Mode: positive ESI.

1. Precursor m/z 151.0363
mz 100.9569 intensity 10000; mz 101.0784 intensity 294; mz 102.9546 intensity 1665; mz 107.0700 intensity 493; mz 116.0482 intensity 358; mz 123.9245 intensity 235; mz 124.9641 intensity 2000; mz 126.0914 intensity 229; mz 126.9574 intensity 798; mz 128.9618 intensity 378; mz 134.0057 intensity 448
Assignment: Likely inorganic or metal-containing ion. Confidence 0.80. It comes off at 398 s.

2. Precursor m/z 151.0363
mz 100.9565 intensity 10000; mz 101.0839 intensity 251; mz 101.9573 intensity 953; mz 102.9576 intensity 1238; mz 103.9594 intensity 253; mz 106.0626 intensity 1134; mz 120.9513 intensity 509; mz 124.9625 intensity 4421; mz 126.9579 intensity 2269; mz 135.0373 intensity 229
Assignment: Likely inorganic or metal-containing ion. Confidence 0.80. It comes off at 422 s.

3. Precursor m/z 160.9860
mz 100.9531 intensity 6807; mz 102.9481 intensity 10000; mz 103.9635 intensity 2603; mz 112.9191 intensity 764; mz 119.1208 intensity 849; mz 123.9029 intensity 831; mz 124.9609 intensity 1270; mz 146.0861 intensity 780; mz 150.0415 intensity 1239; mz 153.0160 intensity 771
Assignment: Likely inorganic or metal-containing ion. Confidence 0.65. It comes off at 363 s.

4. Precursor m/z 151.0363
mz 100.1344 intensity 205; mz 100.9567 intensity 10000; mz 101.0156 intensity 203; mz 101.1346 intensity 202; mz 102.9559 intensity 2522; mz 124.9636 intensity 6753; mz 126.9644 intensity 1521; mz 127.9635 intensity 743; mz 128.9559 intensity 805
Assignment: Likely inorganic or metal-containing ion. Confidence 0.80. It comes off at 342 s.

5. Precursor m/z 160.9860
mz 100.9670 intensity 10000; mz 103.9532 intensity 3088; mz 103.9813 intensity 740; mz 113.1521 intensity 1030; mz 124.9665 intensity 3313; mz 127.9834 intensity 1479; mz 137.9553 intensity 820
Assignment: Likely inorganic or metal-containing ion. Confidence 0.65. It comes off at 356 s.

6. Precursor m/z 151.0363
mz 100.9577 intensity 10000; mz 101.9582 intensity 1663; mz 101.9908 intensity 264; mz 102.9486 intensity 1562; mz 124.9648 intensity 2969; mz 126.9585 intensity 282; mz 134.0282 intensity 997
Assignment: Likely inorganic or metal-containing ion. Confidence 0.80. It comes off at 457 s.

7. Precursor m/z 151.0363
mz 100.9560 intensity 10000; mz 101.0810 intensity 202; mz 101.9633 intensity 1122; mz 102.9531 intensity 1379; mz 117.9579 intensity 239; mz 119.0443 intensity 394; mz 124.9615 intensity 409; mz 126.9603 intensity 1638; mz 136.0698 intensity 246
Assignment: Likely inorganic or metal-containing ion. Confidence 0.80. It comes off at 389 s.

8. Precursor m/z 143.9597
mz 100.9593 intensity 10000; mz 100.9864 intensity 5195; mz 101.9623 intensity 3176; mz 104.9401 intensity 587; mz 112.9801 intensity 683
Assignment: Likely inorganic or metal-containing ion. Confidence 0.65. It comes off at 341 s.

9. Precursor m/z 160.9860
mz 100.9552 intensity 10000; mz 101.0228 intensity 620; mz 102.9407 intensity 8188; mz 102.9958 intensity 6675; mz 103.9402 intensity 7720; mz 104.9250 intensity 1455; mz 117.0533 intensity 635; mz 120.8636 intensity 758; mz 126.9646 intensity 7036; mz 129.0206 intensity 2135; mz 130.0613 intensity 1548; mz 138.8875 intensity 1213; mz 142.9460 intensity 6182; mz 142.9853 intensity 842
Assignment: Likely inorganic or metal-containing ion. Confidence 0.65. It comes off at 350 s.

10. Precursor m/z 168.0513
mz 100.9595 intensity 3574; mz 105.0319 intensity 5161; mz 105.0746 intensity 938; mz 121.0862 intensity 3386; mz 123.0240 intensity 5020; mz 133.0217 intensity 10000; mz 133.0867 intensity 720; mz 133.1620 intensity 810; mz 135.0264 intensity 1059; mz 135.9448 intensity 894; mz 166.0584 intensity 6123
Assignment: No confident formula. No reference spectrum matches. It comes off at 463 s.

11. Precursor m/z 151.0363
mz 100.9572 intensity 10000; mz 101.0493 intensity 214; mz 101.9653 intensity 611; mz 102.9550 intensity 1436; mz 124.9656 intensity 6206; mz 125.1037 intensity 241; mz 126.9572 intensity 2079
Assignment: Likely inorganic or metal-containing ion. Confidence 0.80. It comes off at 346 s.

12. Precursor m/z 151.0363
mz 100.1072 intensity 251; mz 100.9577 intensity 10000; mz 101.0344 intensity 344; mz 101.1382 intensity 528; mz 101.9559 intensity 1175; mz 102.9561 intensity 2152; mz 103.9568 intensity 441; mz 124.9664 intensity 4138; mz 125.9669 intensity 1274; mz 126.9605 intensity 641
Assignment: Likely inorganic or metal-containing ion. Confidence 0.80. It comes off at 464 s.

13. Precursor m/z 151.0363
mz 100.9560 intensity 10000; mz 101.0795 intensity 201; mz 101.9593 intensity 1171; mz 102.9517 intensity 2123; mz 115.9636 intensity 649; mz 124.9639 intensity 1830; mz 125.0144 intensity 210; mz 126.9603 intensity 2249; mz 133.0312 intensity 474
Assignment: Likely inorganic or metal-containing ion. Confidence 0.80. It comes off at 475 s.

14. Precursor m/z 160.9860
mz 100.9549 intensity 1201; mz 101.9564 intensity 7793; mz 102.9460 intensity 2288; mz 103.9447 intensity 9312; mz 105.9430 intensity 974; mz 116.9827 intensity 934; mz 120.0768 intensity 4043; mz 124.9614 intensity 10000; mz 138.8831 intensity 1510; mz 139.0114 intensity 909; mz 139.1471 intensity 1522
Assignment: Likely inorganic or metal-containing ion. Confidence 0.65. It comes off at 440 s.

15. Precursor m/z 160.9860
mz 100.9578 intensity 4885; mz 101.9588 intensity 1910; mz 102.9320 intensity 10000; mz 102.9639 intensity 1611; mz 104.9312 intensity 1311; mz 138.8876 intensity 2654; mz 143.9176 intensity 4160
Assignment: Likely inorganic or metal-containing ion. Confidence 0.65. It comes off at 339 s.

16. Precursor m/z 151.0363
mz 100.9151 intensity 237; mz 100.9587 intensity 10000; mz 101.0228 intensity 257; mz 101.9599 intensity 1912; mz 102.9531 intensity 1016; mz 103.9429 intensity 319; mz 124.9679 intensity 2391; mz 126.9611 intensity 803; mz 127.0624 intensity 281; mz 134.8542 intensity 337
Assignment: Likely inorganic or metal-containing ion. This scan alone may not settle the call. Confidence 0.78. It comes off at 380 s.

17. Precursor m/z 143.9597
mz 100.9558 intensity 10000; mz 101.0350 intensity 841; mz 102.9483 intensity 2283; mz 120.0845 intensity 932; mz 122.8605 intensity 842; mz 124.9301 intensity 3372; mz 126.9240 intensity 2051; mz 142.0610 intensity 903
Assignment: Likely inorganic or metal-containing ion. Confidence 0.65. It comes off at 475 s.

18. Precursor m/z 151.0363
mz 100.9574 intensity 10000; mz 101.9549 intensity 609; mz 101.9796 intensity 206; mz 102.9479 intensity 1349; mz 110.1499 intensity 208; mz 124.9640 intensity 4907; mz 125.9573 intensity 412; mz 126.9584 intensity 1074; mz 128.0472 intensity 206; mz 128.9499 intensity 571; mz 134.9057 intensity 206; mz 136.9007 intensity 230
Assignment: Likely inorganic or metal-containing ion. Confidence 0.80. It comes off at 363 s.

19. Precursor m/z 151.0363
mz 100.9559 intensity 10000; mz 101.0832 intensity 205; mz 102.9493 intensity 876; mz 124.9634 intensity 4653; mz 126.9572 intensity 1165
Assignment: Likely inorganic or metal-containing ion. Confidence 0.80. It comes off at 437 s.

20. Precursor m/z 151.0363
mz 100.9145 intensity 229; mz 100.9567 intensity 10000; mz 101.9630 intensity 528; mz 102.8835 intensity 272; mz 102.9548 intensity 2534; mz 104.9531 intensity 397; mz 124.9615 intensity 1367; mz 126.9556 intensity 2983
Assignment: Likely inorganic or metal-containing ion. Confidence 0.80. It comes off at 418 s.

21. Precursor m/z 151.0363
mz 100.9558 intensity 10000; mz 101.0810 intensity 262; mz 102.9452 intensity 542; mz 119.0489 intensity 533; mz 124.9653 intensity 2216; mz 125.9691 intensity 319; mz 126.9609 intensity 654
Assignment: Likely inorganic or metal-containing ion. Confidence 0.80. It comes off at 369 s.

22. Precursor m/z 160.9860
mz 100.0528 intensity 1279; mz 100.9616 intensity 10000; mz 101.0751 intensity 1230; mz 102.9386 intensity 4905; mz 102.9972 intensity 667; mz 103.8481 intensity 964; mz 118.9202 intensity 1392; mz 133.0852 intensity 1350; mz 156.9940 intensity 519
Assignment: Likely inorganic or metal-containing ion. Confidence 0.65. It comes off at 477 s.

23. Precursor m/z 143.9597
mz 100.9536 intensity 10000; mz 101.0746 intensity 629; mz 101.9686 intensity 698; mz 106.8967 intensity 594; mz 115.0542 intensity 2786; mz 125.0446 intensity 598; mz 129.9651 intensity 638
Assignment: Likely inorganic or metal-containing ion. Confidence 0.65. It comes off at 388 s.

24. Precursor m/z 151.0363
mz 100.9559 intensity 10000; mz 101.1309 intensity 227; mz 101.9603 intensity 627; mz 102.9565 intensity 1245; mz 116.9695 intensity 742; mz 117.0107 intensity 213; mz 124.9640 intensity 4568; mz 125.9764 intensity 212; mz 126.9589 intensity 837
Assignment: Likely inorganic or metal-containing ion. Confidence 0.80. It comes off at 412 s.

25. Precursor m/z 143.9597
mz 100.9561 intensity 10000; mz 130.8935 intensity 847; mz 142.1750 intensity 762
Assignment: Likely inorganic or metal-containing ion. This scan alone may not settle the call. Confidence 0.78. It comes off at 428 s.

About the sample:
Acquired on: 6530 QTOF/MS
Sample: run type: blank
Project: sildenafil citrate in vitro metabolism data at human, rat, mouse, monkey, dog microsome
MassIVE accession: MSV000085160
